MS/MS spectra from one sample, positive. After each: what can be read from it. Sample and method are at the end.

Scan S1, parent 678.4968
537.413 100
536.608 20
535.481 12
Ion formula probably C36H71NO8P+. What was isolated is the M+2 isotope of that ion. RT 18.0 min.

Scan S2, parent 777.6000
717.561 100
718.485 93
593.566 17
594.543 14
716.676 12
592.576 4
Ion formula probably C42H84N2O8P+. What was isolated is the M+2 isotope of that ion. RT 19.6 min.

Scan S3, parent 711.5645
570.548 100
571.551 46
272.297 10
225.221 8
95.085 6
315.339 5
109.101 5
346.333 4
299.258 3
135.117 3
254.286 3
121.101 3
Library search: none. No confident formula. Mass differences fit C2H8NO4P to 570.548. Small ions: 95.085 C7H11+. RT 19.7 min.

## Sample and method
Species: Homo sapiens
Acquired on: LTQ Velos ETD
Preparation in this study: Modified Folch (MPLEx) extraction of 200 µL CSF; lipids reconstituted in methanol, CSH C18 UPLC, Velos-ETD Orbitrap, positive mode, HCD and CID fragmentation.
Run details: clinical group: undiagnosed disease patient or family member; material: cerebrospinal fluid; method: lipidomics LC-MS/MS positive mode
Dataset: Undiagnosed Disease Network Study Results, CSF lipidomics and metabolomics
